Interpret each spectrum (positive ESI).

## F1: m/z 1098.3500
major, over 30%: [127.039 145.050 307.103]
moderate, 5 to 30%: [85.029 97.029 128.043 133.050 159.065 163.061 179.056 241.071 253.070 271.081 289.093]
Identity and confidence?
By mass alone: 127.039 C6H7O3+, 97.029 C5H5O2+, 85.029 C4H5O2+. RT 264 s.

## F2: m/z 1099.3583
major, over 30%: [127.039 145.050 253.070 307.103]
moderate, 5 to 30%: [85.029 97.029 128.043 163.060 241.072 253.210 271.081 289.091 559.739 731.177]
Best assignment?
By mass alone: 127.039 C6H7O3+, 97.029 C5H5O2+, 85.029 C4H5O2+. RT 249 s.

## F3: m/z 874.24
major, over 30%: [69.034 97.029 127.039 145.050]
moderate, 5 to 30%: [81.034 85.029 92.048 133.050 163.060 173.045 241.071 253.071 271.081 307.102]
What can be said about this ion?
By mass alone: 127.039 C6H7O3+, 97.029 C5H5O2+, 85.029 C4H5O2+, 81.034 C5H5O+, 69.034 C4H5O+. RT 261 s.

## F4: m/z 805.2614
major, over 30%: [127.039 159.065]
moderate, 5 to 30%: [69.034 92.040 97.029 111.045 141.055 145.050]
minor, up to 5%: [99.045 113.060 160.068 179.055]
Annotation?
By mass alone: 127.039 C6H7O3+, 111.045 C6H7O2+, 97.029 C5H5O2+, 69.034 C4H5O+. RT 241 s.

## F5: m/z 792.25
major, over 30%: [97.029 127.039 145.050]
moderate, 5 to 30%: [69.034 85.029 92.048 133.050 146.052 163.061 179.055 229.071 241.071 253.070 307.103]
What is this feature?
By mass alone: 133.050 C5H9O4+, 127.039 C6H7O3+, 97.029 C5H5O2+, 85.029 C4H5O2+, 69.034 C4H5O+. RT 263 s.

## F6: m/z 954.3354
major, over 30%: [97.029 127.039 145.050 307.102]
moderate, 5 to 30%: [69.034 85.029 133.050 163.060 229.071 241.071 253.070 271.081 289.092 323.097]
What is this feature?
By mass alone: 127.039 C6H7O3+, 97.029 C5H5O2+, 85.029 C4H5O2+, 69.034 C4H5O+. RT 227 s.

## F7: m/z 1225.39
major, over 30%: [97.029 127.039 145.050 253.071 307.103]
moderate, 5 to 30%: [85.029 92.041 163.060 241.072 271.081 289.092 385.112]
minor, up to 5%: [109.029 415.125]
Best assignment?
By mass alone: 127.039 C6H7O3+, 97.029 C5H5O2+, 85.029 C4H5O2+. RT 273 s.

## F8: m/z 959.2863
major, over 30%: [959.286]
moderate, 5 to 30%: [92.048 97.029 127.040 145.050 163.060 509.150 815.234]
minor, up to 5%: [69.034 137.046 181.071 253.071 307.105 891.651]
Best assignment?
By mass alone: 137.046 C5H5N4O+, 127.040 C6H7O3+, 97.029 C5H5O2+, 69.034 C4H5O+. RT 227 s.

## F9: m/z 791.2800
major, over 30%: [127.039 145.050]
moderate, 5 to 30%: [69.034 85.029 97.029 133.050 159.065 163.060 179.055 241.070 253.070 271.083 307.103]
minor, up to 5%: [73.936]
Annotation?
By mass alone: 127.039 C6H7O3+, 97.029 C5H5O2+, 85.029 C4H5O2+, 69.034 C4H5O+. RT 237 s.

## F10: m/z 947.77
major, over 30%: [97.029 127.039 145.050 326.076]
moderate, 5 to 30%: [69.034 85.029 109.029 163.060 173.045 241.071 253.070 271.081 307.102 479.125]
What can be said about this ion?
By mass alone: 127.039 C6H7O3+, 109.029 C6H5O2+, 97.029 C5H5O2+, 85.029 C4H5O2+, 69.034 C4H5O+. RT 249 s.

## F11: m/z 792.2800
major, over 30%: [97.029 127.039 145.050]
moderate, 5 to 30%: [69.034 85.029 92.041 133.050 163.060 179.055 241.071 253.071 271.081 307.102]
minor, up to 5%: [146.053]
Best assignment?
By mass alone: 127.039 C6H7O3+, 97.029 C5H5O2+, 85.029 C4H5O2+, 69.034 C4H5O+. RT 231 s.

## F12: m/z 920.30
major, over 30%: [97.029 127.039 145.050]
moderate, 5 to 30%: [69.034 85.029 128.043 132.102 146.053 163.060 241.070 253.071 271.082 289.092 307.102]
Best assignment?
By mass alone: 127.039 C6H7O3+, 97.029 C5H5O2+, 85.029 C4H5O2+, 69.034 C4H5O+. RT 268 s.

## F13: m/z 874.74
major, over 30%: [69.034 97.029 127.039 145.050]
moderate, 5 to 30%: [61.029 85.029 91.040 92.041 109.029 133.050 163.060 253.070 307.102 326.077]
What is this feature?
By mass alone: 127.039 C6H7O3+, 109.029 C6H5O2+, 97.029 C5H5O2+, 91.040 C3H7O3+, 85.029 C4H5O2+, 69.034 C4H5O+, 61.029 C2H5O2+. RT 263 s.

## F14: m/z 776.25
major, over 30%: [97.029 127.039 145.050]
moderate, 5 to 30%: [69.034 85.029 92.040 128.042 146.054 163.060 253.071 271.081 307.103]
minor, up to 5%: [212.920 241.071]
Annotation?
By mass alone: 127.039 C6H7O3+, 97.029 C5H5O2+, 85.029 C4H5O2+, 69.034 C4H5O+. RT 261 s.

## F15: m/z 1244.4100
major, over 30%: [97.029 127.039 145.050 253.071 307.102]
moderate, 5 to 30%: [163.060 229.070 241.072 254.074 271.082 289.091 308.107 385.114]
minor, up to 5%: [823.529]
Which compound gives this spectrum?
By mass alone: 127.039 C6H7O3+, 97.029 C5H5O2+. RT 248 s.

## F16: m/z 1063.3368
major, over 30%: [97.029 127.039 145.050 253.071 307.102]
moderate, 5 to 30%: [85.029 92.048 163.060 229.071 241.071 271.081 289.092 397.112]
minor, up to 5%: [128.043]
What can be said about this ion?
By mass alone: 127.039 C6H7O3+, 97.029 C5H5O2+, 85.029 C4H5O2+. RT 247 s.

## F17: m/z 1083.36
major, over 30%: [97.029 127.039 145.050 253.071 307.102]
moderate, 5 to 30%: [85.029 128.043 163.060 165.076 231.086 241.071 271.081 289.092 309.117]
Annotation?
By mass alone: 127.039 C6H7O3+, 97.029 C5H5O2+, 85.029 C4H5O2+. RT 231 s.

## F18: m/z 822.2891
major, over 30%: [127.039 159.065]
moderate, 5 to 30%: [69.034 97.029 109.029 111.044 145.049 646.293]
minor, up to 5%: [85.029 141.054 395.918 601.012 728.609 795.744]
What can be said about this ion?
By mass alone: 127.039 C6H7O3+, 111.044 C6H7O2+, 109.029 C6H5O2+, 97.029 C5H5O2+, 69.034 C4H5O+. RT 241 s.

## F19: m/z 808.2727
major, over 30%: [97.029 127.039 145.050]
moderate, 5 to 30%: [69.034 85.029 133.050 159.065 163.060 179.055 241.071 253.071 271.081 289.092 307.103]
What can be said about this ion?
By mass alone: 127.039 C6H7O3+, 97.029 C5H5O2+, 85.029 C4H5O2+, 69.034 C4H5O+. RT 228 s.

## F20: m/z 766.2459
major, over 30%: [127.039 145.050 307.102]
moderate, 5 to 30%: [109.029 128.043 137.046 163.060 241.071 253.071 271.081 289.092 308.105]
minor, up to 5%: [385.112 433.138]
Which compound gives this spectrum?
By mass alone: 127.039 C6H7O3+, 109.029 C6H5O2+. RT 229 s.

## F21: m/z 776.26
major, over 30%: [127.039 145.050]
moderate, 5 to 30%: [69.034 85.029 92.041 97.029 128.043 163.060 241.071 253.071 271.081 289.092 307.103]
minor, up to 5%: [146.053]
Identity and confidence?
By mass alone: 127.039 C6H7O3+, 97.029 C5H5O2+, 85.029 C4H5O2+, 69.034 C4H5O+. RT 243 s.

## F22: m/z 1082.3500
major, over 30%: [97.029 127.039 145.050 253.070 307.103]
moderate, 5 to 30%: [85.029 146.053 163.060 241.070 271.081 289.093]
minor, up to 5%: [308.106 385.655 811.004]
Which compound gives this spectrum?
By mass alone: 127.039 C6H7O3+, 97.029 C5H5O2+, 85.029 C4H5O2+. RT 244 s.

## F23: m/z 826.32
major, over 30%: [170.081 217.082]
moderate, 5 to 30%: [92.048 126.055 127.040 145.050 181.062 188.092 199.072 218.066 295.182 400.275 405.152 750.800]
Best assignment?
By mass alone: 145.050 C6H9O4+, 127.040 C6H7O3+. RT 235 s.

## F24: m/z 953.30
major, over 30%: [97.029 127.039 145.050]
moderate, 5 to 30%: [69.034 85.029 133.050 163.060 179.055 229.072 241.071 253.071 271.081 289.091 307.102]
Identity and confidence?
By mass alone: 127.039 C6H7O3+, 97.029 C5H5O2+, 85.029 C4H5O2+, 69.034 C4H5O+. RT 230 s.

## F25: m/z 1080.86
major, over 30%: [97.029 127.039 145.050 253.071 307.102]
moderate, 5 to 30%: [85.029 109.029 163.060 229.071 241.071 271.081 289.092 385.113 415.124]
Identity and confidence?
By mass alone: 127.039 C6H7O3+, 109.029 C6H5O2+, 97.029 C5H5O2+, 85.029 C4H5O2+. RT 272 s.

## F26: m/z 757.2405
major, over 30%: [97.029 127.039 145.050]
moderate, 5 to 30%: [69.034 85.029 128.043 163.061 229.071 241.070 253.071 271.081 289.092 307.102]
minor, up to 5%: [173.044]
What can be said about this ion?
By mass alone: 163.061 C6H11O5+, 127.039 C6H7O3+, 97.029 C5H5O2+, 85.029 C4H5O2+, 69.034 C4H5O+. Often a marker: 163.061 (hexose oxonium); isomers are possible. RT 228 s.

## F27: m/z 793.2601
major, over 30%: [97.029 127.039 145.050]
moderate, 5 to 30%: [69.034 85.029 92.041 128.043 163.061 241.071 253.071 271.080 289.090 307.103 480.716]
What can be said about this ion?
By mass alone: 127.039 C6H7O3+, 97.029 C5H5O2+, 85.029 C4H5O2+, 69.034 C4H5O+. RT 248 s.

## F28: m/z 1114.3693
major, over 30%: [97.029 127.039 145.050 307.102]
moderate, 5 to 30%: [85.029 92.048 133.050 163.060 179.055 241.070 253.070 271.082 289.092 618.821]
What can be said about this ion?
By mass alone: 127.039 C6H7O3+, 97.029 C5H5O2+, 85.029 C4H5O2+. RT 229 s.

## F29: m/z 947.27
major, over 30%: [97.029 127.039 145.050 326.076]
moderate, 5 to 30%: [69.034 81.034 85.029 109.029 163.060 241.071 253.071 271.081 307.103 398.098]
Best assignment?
By mass alone: 127.039 C6H7O3+, 109.029 C6H5O2+, 97.029 C5H5O2+, 85.029 C4H5O2+, 81.034 C5H5O+, 69.034 C4H5O+. RT 244 s.

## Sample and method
Organism or sample type: Nostoc punctiforme
Instrument: Q Exactive
Study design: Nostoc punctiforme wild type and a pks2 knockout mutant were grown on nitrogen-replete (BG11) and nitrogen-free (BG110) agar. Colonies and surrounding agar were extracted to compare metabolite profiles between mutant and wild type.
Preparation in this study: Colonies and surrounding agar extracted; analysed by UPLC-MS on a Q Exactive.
Genotype: wild type
Strain: ATCC 29133 (PCC 73102)
Title: Nostoc punctiforme ATCC 29133
